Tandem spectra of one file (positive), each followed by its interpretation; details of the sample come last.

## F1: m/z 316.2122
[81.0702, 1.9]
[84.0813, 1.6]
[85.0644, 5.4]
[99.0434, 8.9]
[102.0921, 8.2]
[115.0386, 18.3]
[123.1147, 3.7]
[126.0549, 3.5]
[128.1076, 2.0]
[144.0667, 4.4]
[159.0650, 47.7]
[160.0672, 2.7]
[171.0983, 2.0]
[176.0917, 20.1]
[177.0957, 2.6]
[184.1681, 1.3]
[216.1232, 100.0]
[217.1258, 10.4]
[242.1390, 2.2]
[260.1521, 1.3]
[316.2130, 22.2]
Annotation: [M+H]+ of C16H29NO5; best candidate, uncertain: COC(=O)CCC(=O)OCCN1C(C)(C)CC(O)CC1(C)C. Confidence 0.65. RT = 97 s.
Fragment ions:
85.0644 = C5H9O+
99.0434 = C5H7O2+
102.0921 = C5H12NO+
115.0386 = C5H7O3+
159.0650 = C7H11O4+
176.0917 = C7H14NO4+
216.1232 = C10H18NO4+
316.2130 = C16H30NO5+ (precursor)
Ranked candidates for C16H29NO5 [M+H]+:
0.65 COC(=O)CCC(=O)OCCN1C(C)(C)CC(O)CC1(C)C
0.06 C=C(CC(=O)OC)OOCCN1C(C)(C)CC(O)CC1(C)C
0.03 COC(=O)CCC(=O)OCCN1C(C)(C)CCC(O)C1(C)C
0.26 none of these

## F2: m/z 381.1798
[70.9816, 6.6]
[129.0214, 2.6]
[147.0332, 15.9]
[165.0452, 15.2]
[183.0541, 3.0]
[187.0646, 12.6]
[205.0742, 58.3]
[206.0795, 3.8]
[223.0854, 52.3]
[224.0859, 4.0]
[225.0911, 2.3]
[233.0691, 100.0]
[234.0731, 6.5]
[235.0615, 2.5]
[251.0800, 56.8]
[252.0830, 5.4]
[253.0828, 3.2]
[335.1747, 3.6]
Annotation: Candidate ion formulas, none certain: C14H29N4O6S+, score 0.09. RT = 115 s

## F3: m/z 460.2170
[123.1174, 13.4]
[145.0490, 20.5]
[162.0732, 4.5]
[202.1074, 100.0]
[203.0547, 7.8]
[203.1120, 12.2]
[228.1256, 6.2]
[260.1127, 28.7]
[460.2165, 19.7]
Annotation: Best ion formula, uncertain: C21H34NO10+. Confidence 0.58. RT = 185 s.
Fragment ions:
123.1174 = C9H15+
145.0490 = C6H9O4+
202.1074 = C9H16NO4+
203.0547 = C8H11O6+
260.1127 = C11H18NO6+
460.2165 = C21H34NO10+ (precursor)
Ranked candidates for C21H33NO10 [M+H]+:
0.11 CC1(C)CC(OC(=O)CCC(=O)O)CC(C)(C)N1CCOC(=O)CCC(=O)OCC(=O)O (in silico)
0.89 none of these

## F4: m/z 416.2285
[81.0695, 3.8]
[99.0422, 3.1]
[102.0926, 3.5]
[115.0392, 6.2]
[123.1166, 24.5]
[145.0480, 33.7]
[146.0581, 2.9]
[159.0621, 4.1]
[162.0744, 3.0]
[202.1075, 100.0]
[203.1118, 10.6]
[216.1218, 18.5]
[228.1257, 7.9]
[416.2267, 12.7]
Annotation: Ion C20H34NO8+, likely [M+H]+ of C20H33NO8; structure open. A better scan would help confirm this. Confidence 0.92. RT = 206 s.
Fragment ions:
115.0392 = C5H7O3+
123.1166 = C9H15+
202.1075 = C9H16NO4+
216.1218 = C10H18NO4+
416.2267 = C20H34NO8+ (precursor)
Ranked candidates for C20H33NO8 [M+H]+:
0.16 COC(=O)CCC(=O)OCCN1C(C)(C)CC(OC(=O)CCC(=O)O)CC1(C)C (in silico)
0.84 none of these

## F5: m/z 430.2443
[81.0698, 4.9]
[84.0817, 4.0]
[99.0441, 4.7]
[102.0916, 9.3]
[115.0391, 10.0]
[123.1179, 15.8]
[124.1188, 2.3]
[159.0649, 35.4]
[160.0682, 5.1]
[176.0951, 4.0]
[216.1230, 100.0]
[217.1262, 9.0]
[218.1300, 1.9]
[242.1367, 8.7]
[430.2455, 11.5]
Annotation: Likely COC(=O)CCC(=O)OCCN1C(C)(C)CC(OC(=O)CCC(=O)OC)CC1(C)C (C21H35NO8, [M+H]+). Likely class: Carboxylic acids and derivatives. Confidence 0.78. RT = 235 s.
Fragment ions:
81.0698 = C6H9+
99.0441 = C5H7O2+
102.0916 = C5H12NO+
115.0391 = C5H7O3+ (*C(=O)CCC(=O)OC)
159.0649 = C7H11O4+ (*CCOC(=O)CCC(=O)OC)
216.1230 = C10H18NO4+
430.2455 = C21H36NO8+ (precursor)
Ranked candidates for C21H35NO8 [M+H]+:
0.78 COC(=O)CCC(=O)OCCN1C(C)(C)CC(OC(=O)CCC(=O)OC)CC1(C)C
0.22 none of these

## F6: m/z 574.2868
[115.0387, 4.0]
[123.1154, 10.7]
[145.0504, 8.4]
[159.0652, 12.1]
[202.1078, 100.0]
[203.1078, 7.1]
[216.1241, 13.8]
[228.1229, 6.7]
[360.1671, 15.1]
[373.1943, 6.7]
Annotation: Best ion formula, uncertain: C27H44NO12+. A better scan would help confirm this. Confidence 0.76. RT = 269 s.
Fragment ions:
145.0504 = C6H9O4+
159.0652 = C7H11O4+
202.1078 = C9H16NO4+
203.1078 = C13H15O2+
216.1241 = C10H18NO4+
228.1229 = C11H18NO4+
360.1671 = C16H26NO8+

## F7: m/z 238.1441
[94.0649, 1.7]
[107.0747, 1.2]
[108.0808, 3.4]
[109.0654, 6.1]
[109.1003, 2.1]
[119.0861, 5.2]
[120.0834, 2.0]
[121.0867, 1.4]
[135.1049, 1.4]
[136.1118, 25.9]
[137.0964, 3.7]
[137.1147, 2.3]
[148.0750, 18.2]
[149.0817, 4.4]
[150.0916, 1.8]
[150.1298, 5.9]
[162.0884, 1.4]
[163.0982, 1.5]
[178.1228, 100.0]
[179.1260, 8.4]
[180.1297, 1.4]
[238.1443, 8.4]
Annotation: Ion C13H20NO3+, likely [M+H]+ of C13H19NO3; structure open. Confidence 0.88. RT = 322 s.
Fragment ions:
109.0654 = C7H9O+
119.0861 = C9H11+
136.1118 = C9H14N+
148.0750 = C9H10NO+ loss of C4H10O2
178.1228 = C11H16NO+ loss of C2H4O2
238.1443 = C13H20NO3+ (precursor)

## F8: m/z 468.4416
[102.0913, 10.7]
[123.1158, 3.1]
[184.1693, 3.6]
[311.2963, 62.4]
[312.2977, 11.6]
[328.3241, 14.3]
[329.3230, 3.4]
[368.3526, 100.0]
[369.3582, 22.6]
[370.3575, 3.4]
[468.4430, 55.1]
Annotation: [M+H]+ of C29H57NO3; a weak lead is CCCCCCCCCCCCCCCCCC(=O)OCCN1C(C)(C)CC(O)CC1(C)C or something close to it. Likely class: Fatty Acyls. Confidence 0.63. RT = 507 s.
Fragment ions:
102.0913 = C5H12NO+
311.2963 = C20H39O2+
368.3526 = C23H46NO2+
468.4430 = C29H58NO3+ (precursor)
Ranked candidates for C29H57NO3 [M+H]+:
0.63 CCCCCCCCCCCCCCCCCC(=O)OCCN1C(C)(C)CC(O)CC1(C)C
0.37 none of these

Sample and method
MS platform: maXis
Sample: run type: blank; method: C18 RP-UHPLC, positive ESI, maXis Impact
Dataset: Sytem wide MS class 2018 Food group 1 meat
